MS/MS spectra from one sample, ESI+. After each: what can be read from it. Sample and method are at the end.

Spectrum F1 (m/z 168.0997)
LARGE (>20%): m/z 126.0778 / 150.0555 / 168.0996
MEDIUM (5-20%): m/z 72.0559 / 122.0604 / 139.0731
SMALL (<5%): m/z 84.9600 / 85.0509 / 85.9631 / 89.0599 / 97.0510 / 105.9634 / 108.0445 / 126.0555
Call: Tentative composition C5H10N7+. This spectrum alone may not be enough to confirm it. tR 252 s.

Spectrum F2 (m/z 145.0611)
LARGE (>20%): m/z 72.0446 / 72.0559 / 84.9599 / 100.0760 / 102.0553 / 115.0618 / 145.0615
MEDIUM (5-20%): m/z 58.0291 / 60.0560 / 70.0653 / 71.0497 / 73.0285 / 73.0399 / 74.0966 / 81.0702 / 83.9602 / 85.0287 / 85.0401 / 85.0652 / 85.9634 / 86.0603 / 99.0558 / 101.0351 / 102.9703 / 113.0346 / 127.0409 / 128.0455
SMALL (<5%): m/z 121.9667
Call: Tentative composition C5H9N2O3+. tR 250 s.

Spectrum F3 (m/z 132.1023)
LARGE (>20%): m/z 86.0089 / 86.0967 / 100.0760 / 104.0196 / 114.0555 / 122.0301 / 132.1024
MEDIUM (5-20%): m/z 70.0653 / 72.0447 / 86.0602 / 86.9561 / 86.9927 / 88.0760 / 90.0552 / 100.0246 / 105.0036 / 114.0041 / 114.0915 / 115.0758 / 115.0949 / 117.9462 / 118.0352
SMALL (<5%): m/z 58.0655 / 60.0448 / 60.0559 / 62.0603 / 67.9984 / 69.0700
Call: Ion C6H14NO2+, likely [M+H]+ of C6H13NO2; structure open. tR 246 s.

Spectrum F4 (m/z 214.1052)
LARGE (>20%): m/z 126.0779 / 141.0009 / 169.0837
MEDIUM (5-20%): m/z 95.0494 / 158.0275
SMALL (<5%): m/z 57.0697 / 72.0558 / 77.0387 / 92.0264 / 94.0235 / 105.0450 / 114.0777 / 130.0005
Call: Losses from the precursor: CH3NO to 169.0837. No formula scored well. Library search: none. tR 249 s.

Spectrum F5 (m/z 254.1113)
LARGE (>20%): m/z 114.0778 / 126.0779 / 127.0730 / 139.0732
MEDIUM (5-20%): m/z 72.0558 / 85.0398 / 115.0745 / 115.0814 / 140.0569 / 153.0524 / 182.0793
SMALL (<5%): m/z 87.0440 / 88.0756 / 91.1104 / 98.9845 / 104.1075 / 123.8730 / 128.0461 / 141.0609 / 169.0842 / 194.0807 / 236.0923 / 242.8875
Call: Fragments with one fitting formula: 85.0398 C3H5N2O+, 72.0558 C2H6N3+. No formula scored well. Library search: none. tR 248 s.

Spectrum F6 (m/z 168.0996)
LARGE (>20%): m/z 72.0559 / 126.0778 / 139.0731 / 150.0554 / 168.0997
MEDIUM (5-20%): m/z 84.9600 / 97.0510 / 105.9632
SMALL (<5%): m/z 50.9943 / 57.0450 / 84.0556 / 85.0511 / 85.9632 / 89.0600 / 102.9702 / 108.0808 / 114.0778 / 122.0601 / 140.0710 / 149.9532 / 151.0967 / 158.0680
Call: Ion C5H10N7+, likely [M+H]+ of C5H9N7; structure open. This scan alone may not settle the call. tR 247 s.

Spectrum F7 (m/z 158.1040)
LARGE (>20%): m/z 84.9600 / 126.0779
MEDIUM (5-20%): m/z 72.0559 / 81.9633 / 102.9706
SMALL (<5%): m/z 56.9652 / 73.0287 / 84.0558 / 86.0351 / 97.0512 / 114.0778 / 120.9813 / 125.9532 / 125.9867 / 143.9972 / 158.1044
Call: Ion C5H12N5O+, likely [M+H]+ of C5H11N5O; structure open. Some main peaks are unassigned, so the spectrum may be mixed. tR 240 s.

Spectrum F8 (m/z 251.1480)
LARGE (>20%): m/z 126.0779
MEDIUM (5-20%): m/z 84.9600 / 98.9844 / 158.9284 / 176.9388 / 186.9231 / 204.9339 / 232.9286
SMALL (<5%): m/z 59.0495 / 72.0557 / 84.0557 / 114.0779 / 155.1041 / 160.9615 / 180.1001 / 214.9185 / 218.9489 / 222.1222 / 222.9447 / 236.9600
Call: Likely inorganic or metal-containing ion. This scan alone may not settle the call. tR 248 s.

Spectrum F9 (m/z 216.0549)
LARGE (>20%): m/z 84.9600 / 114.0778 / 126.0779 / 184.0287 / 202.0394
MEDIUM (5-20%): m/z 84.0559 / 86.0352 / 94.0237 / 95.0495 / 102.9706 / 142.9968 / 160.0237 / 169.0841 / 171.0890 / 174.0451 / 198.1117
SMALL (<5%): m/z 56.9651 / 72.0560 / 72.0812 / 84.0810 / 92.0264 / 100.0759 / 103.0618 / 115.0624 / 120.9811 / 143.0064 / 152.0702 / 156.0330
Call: Losses from the precursor: CH4O to 184.0287. Fragments with one fitting formula: 95.0495 C6H7O+, 84.0559 C3H6N3+. No formula scored well. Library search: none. tR 246 s.

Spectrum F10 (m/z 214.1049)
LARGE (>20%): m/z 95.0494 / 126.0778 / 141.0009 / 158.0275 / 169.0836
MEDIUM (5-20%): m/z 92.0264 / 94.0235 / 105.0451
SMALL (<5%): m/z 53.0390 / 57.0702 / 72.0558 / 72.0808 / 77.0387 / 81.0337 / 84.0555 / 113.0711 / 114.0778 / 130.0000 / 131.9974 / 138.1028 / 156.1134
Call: Losses from the precursor: CH3NO to 169.0836. Fragments with one fitting formula: 105.0451 C6H5N2+. No formula scored well. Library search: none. tR 241 s.

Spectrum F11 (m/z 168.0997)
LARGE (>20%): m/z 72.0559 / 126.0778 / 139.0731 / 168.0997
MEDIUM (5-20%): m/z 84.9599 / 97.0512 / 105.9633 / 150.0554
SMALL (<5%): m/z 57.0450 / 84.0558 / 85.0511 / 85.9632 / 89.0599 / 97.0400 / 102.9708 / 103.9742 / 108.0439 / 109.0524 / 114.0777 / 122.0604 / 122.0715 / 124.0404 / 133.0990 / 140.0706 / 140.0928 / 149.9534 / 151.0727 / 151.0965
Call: Ion C5H10N7+, likely [M+H]+ of C5H9N7; structure open. This scan alone may not settle the call. tR 243 s.

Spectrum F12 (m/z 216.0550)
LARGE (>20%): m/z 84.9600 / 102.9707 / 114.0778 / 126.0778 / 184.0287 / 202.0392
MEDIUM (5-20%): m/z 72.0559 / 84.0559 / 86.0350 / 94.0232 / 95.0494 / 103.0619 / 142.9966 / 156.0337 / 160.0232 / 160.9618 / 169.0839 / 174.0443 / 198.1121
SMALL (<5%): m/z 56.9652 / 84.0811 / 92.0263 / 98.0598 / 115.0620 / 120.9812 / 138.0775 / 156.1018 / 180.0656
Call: Losses from the precursor: CH4O to 184.0287. Fragments with one fitting formula: 95.0494 C6H7O+, 84.0559 C3H6N3+, 72.0559 C2H6N3+. No formula scored well. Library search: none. tR 241 s.

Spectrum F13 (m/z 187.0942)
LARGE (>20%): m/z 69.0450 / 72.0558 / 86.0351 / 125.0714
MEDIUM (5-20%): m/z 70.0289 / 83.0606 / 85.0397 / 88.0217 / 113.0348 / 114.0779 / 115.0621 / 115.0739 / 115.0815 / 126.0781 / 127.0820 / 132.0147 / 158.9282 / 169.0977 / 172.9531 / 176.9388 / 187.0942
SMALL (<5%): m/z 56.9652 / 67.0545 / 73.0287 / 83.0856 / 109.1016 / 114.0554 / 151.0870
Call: Fragments with one fitting formula: 125.0714 C6H9N2O+, 113.0348 C4H5N2O2+, 83.0606 C4H7N2+, 72.0558 C2H6N3+, 69.0450 C3H5N2+. No formula scored well. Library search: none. tR 241 s.

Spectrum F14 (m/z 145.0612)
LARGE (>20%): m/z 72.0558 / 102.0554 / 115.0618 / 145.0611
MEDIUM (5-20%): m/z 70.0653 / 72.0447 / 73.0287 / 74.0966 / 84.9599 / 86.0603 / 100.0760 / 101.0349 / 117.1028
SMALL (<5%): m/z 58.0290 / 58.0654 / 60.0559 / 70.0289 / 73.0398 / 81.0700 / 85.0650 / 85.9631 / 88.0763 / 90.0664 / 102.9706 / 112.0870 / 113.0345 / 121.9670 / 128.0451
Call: Tentative composition C5H9N2O3+. tR 244 s.

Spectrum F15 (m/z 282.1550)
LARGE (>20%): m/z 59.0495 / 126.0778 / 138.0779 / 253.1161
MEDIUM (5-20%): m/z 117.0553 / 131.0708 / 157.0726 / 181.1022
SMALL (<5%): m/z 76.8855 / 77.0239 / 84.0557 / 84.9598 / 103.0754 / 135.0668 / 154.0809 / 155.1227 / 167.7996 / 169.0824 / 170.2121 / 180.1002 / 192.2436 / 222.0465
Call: Fragments with one fitting formula: 138.0779 C5H8N5+, 131.0708 C6H11O3+, 117.0553 C5H9O3+, 59.0495 C3H7O+. Formula candidates: C11H24NO7+, score 0.10. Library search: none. tR 242 s.

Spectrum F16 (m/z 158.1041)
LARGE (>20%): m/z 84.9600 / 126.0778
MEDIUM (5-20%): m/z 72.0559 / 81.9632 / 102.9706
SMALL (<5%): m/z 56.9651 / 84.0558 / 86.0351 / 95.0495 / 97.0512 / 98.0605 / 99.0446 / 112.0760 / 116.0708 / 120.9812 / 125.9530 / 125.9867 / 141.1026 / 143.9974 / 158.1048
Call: Ion C5H12N5O+, likely [M+H]+ of C5H11N5O; structure open. Some main peaks are unassigned, so the spectrum may be mixed. tR 244 s.

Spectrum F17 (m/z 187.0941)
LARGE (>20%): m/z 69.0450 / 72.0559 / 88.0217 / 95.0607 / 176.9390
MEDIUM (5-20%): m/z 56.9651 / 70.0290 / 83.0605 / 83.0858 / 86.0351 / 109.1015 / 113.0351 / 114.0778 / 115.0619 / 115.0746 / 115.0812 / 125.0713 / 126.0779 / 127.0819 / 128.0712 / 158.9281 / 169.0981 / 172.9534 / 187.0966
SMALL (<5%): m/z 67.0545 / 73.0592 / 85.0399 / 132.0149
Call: Fragments with one fitting formula: 128.0712 C6H10NO2+, 125.0713 C6H9N2O+, 113.0351 C4H5N2O2+, 95.0607 C5H7N2+, 83.0605 C4H7N2+, 72.0559 C2H6N3+, 69.0450 C3H5N2+. No formula scored well. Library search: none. tR 245 s.

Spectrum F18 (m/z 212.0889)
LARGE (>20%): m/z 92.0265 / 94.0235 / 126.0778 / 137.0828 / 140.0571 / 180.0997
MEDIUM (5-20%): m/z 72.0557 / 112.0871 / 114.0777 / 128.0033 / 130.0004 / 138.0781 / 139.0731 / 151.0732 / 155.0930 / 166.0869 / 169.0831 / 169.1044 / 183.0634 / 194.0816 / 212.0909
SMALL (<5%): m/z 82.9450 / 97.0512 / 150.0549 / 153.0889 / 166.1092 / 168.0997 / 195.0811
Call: Fragments with one fitting formula: 155.0930 C6H11N4O+, 138.0781 C5H8N5+, 72.0557 C2H6N3+. No formula scored well. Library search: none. tR 250 s.

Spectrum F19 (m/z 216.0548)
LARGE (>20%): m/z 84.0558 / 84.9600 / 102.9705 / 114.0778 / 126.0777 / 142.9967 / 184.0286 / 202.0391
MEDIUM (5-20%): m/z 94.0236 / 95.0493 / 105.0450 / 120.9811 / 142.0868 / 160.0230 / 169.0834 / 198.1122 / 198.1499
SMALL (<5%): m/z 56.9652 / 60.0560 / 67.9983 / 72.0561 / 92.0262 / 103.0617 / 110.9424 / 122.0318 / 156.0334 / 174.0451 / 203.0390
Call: Losses from the precursor: CH4O to 184.0286. Fragments with one fitting formula: 105.0450 C6H5N2+, 95.0493 C6H7O+, 84.0558 C3H6N3+. No formula scored well. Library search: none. tR 250 s.

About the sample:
Mass spectrometer: Q Exactive
Preparation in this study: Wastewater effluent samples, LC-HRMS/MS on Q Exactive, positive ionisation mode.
Material: wastewater effluent
Method: positive mode LC-MS/MS Q Exactive
Title: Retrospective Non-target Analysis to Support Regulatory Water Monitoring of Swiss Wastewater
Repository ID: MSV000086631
